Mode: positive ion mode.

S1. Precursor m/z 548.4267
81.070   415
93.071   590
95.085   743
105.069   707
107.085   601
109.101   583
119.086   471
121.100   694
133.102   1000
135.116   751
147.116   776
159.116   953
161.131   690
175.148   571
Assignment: The ion is C33H58NO5+. It comes off at 12.0 min.
Peaks: 81.070 = C6H9+ | 95.085 = C7H11+ | 105.069 = C8H9+ | 107.085 = C8H11+ | 109.101 = C8H13+ | 119.086 = C9H11+ | 175.148 = C13H19+

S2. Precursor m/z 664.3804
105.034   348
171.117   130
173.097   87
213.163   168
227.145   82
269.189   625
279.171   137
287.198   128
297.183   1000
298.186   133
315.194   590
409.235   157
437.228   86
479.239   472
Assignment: Low-mass fragments fit 171.117 C13H15+. It comes off at 12.8 min.

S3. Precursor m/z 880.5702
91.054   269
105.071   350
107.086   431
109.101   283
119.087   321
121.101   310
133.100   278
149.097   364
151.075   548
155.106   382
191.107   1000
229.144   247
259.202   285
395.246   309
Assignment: Best ion formula, uncertain: C48H82NO13+. It comes off at 12.9 min.
Peaks: 91.054 = C7H7+ | 109.101 = C8H13+ | 149.097 = C10H13O+ | 151.075 = C9H11O2+ | 155.106 = C9H15O2+ | 191.107 = C12H15O2+ | 229.144 = C15H19NO+• | 395.246 = C25H33NO3+•

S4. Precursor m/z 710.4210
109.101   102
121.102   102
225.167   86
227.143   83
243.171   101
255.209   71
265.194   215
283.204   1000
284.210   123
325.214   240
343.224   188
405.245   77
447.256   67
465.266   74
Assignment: Best ion formula, uncertain: C41H60NO9+. It comes off at 12.8 min.
Peaks: 109.101 = C8H13+ | 227.143 = C16H19O+ | 255.209 = C19H27+ | 265.194 = C20H25+ | 283.204 = C20H27O+ | 325.214 = C22H29O2+ | 343.224 = C22H31O3+ | 405.245 = C20H37O8+ | 447.256 = C22H39O9+

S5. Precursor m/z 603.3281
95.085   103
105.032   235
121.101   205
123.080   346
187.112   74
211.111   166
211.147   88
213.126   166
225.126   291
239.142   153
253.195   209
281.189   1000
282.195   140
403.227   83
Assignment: Low-mass fragments fit 95.085 C7H11+. Ranked ion formulas (unconfirmed): C37H47O7+, score 0.23. It comes off at 11.9 min.

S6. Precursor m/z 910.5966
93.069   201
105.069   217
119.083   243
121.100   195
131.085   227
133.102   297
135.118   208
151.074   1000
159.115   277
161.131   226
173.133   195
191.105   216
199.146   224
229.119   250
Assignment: Low-mass fragments fit 173.133 C13H17+, 131.085 C10H11+, 93.069 C7H9+. It comes off at 12.1 min.

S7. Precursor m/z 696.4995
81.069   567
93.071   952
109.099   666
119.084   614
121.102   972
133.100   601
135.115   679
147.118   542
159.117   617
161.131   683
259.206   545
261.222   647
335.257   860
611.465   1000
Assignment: Low-mass fragments fit 119.084 C9H11+, 81.069 C6H9+. It comes off at 12.8 min.

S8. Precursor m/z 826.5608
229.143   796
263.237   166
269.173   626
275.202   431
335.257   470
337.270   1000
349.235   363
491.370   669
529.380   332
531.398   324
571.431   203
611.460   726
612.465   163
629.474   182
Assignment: Unassigned. It comes off at 12.1 min.

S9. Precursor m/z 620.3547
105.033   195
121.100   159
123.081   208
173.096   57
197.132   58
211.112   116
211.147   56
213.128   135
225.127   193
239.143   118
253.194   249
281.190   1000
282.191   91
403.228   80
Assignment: Low-mass fragments fit 123.081 C8H11O+. Ranked ion formulas (unconfirmed): C37H50NO7+, score 0.26. It comes off at 11.9 min.

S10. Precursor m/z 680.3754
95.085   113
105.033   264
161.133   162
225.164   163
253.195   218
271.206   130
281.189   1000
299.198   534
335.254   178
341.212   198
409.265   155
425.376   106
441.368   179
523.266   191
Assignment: Best ion formula, uncertain: C39H54NO9+. It comes off at 12.4 min.
Peaks: 95.085 = C7H11+ | 105.033 = C7H5O+ | 225.164 = C17H21+ | 253.195 = C19H25+ | 271.206 = C19H27O+ | 281.189 = C20H25O+ | 341.212 = C22H29O3+ | 425.376 = C30H49O+ | 523.266 = C31H39O7+

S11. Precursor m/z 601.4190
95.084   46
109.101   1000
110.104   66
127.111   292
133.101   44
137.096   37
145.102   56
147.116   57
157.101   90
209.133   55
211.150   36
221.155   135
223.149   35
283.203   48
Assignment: Best ion formula, uncertain: C40H57O4+. A better scan would help confirm this. It comes off at 12.7 min.
Peaks: 109.101 = C8H13+ | 127.111 = C8H15O+ | 157.101 = C12H13+

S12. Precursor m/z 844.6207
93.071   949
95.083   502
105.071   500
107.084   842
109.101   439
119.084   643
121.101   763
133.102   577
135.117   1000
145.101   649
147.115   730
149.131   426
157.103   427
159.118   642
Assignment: Low-mass fragments fit 119.084 C9H11+, 109.101 C8H13+. It comes off at 12.7 min.

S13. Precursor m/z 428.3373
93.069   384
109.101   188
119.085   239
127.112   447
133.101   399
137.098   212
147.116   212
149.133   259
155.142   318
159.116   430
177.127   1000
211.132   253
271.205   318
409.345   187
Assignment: Low-mass fragments fit 149.133 C11H17+, 127.112 C8H15O+, 119.085 C9H11+, 109.101 C8H13+, 93.069 C7H9+. It comes off at 12.1 min.

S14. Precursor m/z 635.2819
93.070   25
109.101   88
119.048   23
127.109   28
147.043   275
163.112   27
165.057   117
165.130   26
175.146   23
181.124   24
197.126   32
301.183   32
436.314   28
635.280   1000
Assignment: Low-mass fragments fit 163.112 C11H15O+, 109.101 C8H13+, 93.070 C7H9+. It comes off at 12.1 min.

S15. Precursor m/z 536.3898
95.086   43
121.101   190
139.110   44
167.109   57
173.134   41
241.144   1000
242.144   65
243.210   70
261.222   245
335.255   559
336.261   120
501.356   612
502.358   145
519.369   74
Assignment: Best ion formula, uncertain: C31H54NO6+. It comes off at 12.1 min.
Peaks: 95.086 = C7H11+ | 241.144 = C13H21O4+ | 243.210 = C18H27+ | 261.222 = C18H29O+ | 335.255 = C21H35O3+ | 501.356 = C31H49O5+ (H2O + NH3 lost) | 519.369 = C31H51O6+ (NH3 lost)

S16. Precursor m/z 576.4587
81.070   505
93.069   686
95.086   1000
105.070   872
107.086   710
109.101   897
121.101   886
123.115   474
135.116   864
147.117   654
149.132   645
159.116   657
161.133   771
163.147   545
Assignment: Best ion formula, uncertain: C35H62NO5+. It comes off at 12.3 min.
Peaks: 81.070 = C6H9+ | 93.069 = C7H9+ | 95.086 = C7H11+ | 105.070 = C8H9+ | 107.086 = C8H11+ | 109.101 = C8H13+ | 149.132 = C11H17+ | 163.147 = C12H19+

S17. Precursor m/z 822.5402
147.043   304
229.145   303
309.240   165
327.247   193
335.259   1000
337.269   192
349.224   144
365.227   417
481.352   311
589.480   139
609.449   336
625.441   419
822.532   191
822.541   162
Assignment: Unassigned. It comes off at 12.1 min.

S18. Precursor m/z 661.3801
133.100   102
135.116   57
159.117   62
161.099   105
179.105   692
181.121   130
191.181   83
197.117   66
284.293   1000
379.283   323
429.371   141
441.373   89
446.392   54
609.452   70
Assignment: Not annotated. It comes off at 12.0 min.

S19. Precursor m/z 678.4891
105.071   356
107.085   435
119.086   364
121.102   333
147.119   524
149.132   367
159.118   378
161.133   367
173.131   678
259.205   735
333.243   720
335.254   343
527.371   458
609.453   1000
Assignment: Best ion formula, uncertain: C39H68NO8+. It comes off at 12.0 min.
Peaks: 107.085 = C8H11+ | 119.086 = C9H11+ | 149.132 = C11H17+ | 173.131 = C13H17+ | 259.205 = C18H27O+ | 333.243 = C21H33O3+

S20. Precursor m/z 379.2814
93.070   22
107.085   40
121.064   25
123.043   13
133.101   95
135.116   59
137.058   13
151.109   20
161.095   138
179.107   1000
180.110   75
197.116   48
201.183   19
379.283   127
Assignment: C23H39O4+; most likely C23H38O4 as [M+H]+. No structure assigned. It comes off at 12.0 min.
Peaks: 107.085 = C8H11+ | 161.095 = C11H13O+ | 179.107 = C11H15O2+ | 197.116 = C11H17O3+ | 379.283 = C23H39O4+ precursor
Structure candidates for C23H38O4 [M+H]+, most likely first: CCCCCCCCCCCC(=O)OC1CC(C)(C)C2=CC(=O)OC2(C)C1 (in silico): 0.19 | none of these: 0.81

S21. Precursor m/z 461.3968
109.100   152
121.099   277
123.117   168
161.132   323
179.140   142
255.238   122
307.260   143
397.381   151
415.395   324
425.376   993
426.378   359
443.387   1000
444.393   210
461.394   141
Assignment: C30H53O3+; most likely C30H52O3 as [M+H]+. No structure assigned. A better scan would help confirm this. It comes off at 12.1 min.
Peaks: 123.117 = C9H15+ | 397.381 = C29H49+ (CH2O2 + H2O lost) | 415.395 = C29H51O+ (CH2O2 lost) | 425.376 = C30H49O+ (2 H2O lost) | 443.387 = C30H51O2+ (H2O lost) | 444.393 = C30H52O2+• | 461.394 = C30H53O3+ precursor

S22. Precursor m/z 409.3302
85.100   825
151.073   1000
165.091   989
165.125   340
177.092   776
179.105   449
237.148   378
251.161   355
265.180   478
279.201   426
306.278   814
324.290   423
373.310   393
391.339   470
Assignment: Neutral losses: 2 H2O to 373.310. Low-mass fragments fit 85.100 C6H13+. It comes off at 12.4 min.

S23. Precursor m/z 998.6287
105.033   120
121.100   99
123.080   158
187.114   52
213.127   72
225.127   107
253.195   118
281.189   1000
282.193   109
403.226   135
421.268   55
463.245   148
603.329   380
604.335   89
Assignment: Low-mass fragments fit 123.080 C8H11O+. It comes off at 12.0 min.

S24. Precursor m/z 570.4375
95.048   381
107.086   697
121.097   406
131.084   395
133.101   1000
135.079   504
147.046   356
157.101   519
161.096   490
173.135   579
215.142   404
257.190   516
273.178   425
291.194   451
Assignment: Low-mass fragments fit 157.101 C12H13+, 131.084 C10H11+, 107.086 C8H11+. It comes off at 12.9 min.

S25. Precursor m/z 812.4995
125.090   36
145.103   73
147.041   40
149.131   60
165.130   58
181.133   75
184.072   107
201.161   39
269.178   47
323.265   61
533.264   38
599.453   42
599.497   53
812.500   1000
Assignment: Not annotated. It comes off at 12.9 min.

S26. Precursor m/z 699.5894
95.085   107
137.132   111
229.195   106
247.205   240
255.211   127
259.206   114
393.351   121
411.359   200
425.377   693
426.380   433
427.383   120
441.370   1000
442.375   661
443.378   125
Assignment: Best ion formula, uncertain: C45H79O5+. It comes off at 12.4 min.
Peaks: 95.085 = C7H11+ | 137.132 = C10H17+ | 229.195 = C17H25+ | 247.205 = C17H27O+ | 255.211 = C19H27+ | 259.206 = C18H27O+ | 393.351 = C29H45+ | 411.359 = C29H47O+ | 425.377 = C30H49O+ | 441.370 = C30H49O2+

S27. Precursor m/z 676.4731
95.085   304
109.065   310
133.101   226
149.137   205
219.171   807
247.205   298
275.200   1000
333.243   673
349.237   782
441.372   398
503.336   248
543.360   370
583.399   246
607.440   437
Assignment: Best ion formula, uncertain: C39H66NO8+. It comes off at 12.3 min.
Peaks: 95.085 = C7H11+ | 109.065 = C7H9O+ | 247.205 = C17H27O+ | 275.200 = C18H27O2+ | 333.243 = C21H33O3+ | 349.237 = C21H33O4+ | 441.372 = C30H49O2+ | 503.336 = C30H47O6+ | 583.399 = C36H55O6+ (C3H11NO2 lost) | 607.440 = C35H61NO7+•

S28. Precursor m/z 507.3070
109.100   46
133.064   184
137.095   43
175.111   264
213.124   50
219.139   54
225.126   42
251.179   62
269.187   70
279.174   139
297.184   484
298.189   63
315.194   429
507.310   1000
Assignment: Best ion formula, uncertain: C32H43O5+. A better scan would help confirm this. It comes off at 12.0 min.
Peaks: 109.100 = C8H13+ | 133.064 = C9H9O+ | 137.095 = C9H13O+ | 175.111 = C12H15O+ | 225.126 = C16H17O+ | 251.179 = C19H23+ | 279.174 = C20H23O+ | 297.184 = C20H25O2+ | 315.194 = C20H27O3+ | 507.310 = C32H43O5+ precursor

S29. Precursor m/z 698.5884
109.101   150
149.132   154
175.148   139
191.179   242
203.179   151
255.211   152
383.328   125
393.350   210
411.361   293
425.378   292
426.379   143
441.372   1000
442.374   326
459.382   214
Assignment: Low-mass fragments fit 149.132 C11H17+, 109.101 C8H13+. It comes off at 12.3 min.

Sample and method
Source given for the study: eudicotyledons
MS platform: Maxis II q-TOF
Preparation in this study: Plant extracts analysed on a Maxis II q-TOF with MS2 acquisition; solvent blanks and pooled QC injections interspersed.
Study: Various plant parts
